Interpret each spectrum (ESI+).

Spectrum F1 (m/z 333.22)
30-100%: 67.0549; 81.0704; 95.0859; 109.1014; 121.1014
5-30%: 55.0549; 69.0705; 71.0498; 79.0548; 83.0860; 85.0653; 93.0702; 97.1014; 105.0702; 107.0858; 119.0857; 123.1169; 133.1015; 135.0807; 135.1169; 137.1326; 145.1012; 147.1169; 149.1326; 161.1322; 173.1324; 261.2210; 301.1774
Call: Small ions: 173.1324 C13H17+, 161.1322 C12H17+, 149.1326 C11H17+, 145.1012 C11H13+, 137.1326 C10H17+, 135.0807 C9H11O+, 119.0857 C9H11+, 109.1014 C8H13+, 107.0858 C8H11+, 105.0702 C8H9+, 97.1014 C7H13+, 95.0859 C7H11+, 93.0702 C7H9+, 85.0653 C5H9O+, 83.0860 C6H11+, 81.0704 C6H9+, 79.0548 C6H7+, 71.0498 C4H7O+, 69.0705 C5H9+, 67.0549 C5H7+, 55.0549 C4H7+. No confident formula. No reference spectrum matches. Observed at 4.5 min.

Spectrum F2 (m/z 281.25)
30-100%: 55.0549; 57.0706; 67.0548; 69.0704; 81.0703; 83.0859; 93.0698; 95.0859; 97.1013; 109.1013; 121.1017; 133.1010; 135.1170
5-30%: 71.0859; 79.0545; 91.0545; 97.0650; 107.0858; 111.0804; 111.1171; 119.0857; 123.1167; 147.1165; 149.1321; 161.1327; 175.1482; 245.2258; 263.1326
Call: Small ions: 81.0703 C6H9+, 79.0545 C6H7+, 71.0859 C5H11+, 69.0704 C5H9+, 67.0548 C5H7+, 57.0706 C4H9+, 55.0549 C4H7+. No confident formula. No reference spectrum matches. Observed at 4.4 min.

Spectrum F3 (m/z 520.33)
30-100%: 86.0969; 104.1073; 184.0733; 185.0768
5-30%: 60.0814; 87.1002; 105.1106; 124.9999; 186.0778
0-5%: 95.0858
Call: Small ions: 104.1073 C5H14NO+, 86.0969 C5H12N+, 60.0814 C3H10N+. Possible markers: 104.1073 (choline). No confident formula. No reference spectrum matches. Observed at 5.3 min.

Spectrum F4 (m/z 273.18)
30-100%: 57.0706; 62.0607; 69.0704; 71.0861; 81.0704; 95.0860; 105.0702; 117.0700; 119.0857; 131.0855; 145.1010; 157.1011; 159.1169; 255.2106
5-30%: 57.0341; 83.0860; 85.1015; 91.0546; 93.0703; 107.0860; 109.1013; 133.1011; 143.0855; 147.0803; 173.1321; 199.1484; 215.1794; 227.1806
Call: Small ions: 109.1013 C8H13+, 107.0860 C8H11+, 95.0860 C7H11+, 93.0703 C7H9+, 85.1015 C6H13+, 83.0860 C6H11+, 81.0704 C6H9+, 71.0861 C5H11+, 69.0704 C5H9+, 62.0607 C2H8NO+, 57.0706 C4H9+, 57.0341 C3H5O+. No confident formula. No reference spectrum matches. Observed at 5.3 min.

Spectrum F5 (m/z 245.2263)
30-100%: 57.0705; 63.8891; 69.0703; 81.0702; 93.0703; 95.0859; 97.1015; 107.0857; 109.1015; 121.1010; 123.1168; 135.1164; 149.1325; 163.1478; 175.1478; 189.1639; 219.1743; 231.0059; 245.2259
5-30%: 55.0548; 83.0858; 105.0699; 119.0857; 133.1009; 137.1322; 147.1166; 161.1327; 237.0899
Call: Small ions: 163.1478 C12H19+, 161.1327 C12H17+, 149.1325 C11H17+, 137.1322 C10H17+, 119.0857 C9H11+, 109.1015 C8H13+, 107.0857 C8H11+, 105.0699 C8H9+, 97.1015 C7H13+, 95.0859 C7H11+, 93.0703 C7H9+, 83.0858 C6H11+, 81.0702 C6H9+, 69.0703 C5H9+, 57.0705 C4H9+, 55.0548 C4H7+. No confident formula. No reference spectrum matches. Observed at 4.9 min.

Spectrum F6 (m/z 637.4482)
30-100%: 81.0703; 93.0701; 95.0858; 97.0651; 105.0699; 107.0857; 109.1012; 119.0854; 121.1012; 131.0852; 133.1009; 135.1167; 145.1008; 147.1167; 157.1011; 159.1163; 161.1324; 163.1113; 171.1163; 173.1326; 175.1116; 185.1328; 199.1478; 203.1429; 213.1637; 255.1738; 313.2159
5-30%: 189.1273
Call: Small ions: 173.1326 C13H17+, 171.1163 C13H15+, 161.1324 C12H17+, 157.1011 C12H13+, 145.1008 C11H13+, 131.0852 C10H11+, 119.0854 C9H11+, 109.1012 C8H13+, 107.0857 C8H11+, 105.0699 C8H9+, 97.0651 C6H9O+, 95.0858 C7H11+, 93.0701 C7H9+, 81.0703 C6H9+. No confident formula. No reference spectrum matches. Observed at 5.5 min.

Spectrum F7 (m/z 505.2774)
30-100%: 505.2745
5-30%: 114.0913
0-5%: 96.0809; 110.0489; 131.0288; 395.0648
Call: Small ions: 114.0913 C6H12NO+, 96.0809 C6H10N+. No confident formula. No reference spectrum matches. Observed at 3.2 min.

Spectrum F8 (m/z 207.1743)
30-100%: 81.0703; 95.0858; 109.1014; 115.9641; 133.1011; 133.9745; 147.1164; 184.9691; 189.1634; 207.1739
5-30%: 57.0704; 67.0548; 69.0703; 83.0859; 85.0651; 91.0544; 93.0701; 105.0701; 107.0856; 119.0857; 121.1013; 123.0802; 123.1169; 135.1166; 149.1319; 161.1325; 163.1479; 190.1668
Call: Small ions: 163.1479 C12H19+, 161.1325 C12H17+, 119.0857 C9H11+, 109.1014 C8H13+, 107.0856 C8H11+, 105.0701 C8H9+, 95.0858 C7H11+, 93.0701 C7H9+, 91.0544 C7H7+, 85.0651 C5H9O+, 83.0859 C6H11+, 81.0703 C6H9+, 69.0703 C5H9+, 67.0548 C5H7+, 57.0704 C4H9+. No confident formula. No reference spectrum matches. Observed at 4.4 min.

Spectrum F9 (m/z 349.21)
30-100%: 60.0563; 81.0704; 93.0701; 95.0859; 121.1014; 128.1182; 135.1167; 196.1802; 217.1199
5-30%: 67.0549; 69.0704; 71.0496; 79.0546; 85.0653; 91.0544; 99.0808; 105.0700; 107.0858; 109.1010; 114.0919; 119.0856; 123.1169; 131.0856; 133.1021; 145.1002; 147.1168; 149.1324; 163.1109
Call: Small ions: 149.1324 C11H17+, 131.0856 C10H11+, 128.1182 C6H14N3+, 119.0856 C9H11+, 114.0919 C6H12NO+, 109.1010 C8H13+, 107.0858 C8H11+, 105.0700 C8H9+, 99.0808 C6H11O+, 95.0859 C7H11+, 93.0701 C7H9+, 91.0544 C7H7+, 85.0653 C5H9O+, 81.0704 C6H9+, 79.0546 C6H7+, 71.0496 C4H7O+, 69.0704 C5H9+, 67.0549 C5H7+. No confident formula. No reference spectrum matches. Observed at 4.3 min.

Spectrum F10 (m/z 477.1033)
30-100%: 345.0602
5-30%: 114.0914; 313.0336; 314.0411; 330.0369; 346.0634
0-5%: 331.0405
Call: Small ions: 114.0914 C6H12NO+. No confident formula. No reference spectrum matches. Observed at 3.0 min.

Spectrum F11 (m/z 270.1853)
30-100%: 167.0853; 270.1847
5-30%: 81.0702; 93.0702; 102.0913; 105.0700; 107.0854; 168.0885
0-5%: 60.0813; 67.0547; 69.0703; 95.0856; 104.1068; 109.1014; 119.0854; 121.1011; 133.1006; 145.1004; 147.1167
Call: Small ions: 107.0854 C8H11+, 105.0700 C8H9+, 93.0702 C7H9+, 81.0702 C6H9+. No confident formula. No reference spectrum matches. Observed at 3.1 min.

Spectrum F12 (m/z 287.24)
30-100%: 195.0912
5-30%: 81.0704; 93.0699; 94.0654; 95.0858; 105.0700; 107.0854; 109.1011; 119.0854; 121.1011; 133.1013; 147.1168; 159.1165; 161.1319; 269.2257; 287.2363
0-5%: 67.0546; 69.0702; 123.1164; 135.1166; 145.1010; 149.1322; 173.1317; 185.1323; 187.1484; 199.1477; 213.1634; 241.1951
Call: Small ions: 81.0704 C6H9+. No confident formula. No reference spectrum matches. Observed at 3.0 min.

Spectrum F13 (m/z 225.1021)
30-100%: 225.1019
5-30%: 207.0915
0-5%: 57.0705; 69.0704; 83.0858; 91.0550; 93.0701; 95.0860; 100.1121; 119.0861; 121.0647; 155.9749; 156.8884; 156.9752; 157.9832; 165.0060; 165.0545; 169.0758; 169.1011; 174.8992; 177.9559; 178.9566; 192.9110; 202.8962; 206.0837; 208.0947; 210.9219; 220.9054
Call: Small ions: 169.1011 C13H13+, 121.0647 C8H9O+, 119.0861 C9H11+, 100.1121 C6H14N+, 93.0701 C7H9+, 83.0858 C6H11+. No confident formula. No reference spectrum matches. Observed at 4.5 min.

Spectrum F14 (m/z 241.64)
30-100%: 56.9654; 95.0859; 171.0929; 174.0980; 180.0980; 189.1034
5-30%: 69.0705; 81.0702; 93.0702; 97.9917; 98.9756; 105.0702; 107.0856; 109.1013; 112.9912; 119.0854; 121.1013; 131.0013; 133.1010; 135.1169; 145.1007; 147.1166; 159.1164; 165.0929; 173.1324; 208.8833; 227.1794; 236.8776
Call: No confident formula. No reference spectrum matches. Observed at 4.2 min.

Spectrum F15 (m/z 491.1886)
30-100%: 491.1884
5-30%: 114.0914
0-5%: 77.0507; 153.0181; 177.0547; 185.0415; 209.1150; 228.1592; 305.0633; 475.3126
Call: Small ions: 114.0914 C6H12NO+. No confident formula. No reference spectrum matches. Observed at 3.2 min.

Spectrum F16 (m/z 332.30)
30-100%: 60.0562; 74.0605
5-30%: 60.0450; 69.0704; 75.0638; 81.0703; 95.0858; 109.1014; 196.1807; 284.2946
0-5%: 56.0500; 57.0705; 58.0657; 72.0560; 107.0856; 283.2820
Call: Small ions: 109.1014 C8H13+, 95.0858 C7H11+, 81.0703 C6H9+, 74.0605 C3H8NO+, 69.0704 C5H9+, 60.0450 C2H6NO+. No confident formula. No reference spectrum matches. Observed at 5.5 min.

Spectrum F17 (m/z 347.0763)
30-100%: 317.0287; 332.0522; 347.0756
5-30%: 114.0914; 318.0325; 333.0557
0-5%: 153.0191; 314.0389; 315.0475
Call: Small ions: 114.0914 C6H12NO+. No confident formula. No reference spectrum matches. Observed at 3.0 min.

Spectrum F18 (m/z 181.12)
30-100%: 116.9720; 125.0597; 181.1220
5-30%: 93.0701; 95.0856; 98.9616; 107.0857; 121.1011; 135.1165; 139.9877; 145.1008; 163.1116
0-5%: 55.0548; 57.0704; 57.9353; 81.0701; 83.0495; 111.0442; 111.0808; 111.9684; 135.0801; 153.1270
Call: Small ions: 107.0857 C8H11+. No confident formula. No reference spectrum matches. Observed at 5.6 min.

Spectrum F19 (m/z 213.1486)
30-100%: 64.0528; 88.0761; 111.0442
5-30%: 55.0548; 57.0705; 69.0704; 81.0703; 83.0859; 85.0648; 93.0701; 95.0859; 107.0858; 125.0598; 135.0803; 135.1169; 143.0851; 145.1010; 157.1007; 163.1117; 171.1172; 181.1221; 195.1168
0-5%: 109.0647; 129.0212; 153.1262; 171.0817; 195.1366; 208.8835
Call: Small ions: 125.0598 C7H9O2+, 111.0442 C6H7O2+, 107.0858 C8H11+, 95.0859 C7H11+, 93.0701 C7H9+, 85.0648 C5H9O+, 83.0859 C6H11+, 81.0703 C6H9+, 69.0704 C5H9+, 57.0705 C4H9+, 55.0548 C4H7+. No confident formula. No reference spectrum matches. Observed at 5.0 min.

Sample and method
Organism: Euphorbiaceae
Mass spectrometer: Q-Exactive Plus
Preparation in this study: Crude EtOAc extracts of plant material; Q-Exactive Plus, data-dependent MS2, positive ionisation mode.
Setting: New Caledonia
Extract: ethyl acetate
Method: Q-Exactive Plus, ddMS2, positive mode
Material: plant crude extract
Study: New Caledonian Euphorbiaceae part1
